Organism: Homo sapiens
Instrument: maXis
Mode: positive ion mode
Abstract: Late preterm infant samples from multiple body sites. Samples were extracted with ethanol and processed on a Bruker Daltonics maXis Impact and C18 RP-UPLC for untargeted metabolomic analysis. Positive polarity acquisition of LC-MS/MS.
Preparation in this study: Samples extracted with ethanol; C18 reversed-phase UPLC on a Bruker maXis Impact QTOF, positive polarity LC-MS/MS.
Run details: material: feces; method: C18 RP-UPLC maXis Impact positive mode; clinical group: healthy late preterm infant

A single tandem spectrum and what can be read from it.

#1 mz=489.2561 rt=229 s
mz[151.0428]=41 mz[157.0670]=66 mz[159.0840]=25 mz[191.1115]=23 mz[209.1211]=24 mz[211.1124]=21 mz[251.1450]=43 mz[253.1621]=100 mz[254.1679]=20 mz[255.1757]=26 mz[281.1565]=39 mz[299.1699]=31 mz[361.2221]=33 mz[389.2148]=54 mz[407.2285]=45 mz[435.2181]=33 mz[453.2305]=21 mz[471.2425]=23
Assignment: Formula candidates: C24H41O8S+ (100% of fragment height). Neutral losses: H2O to 471.2425.
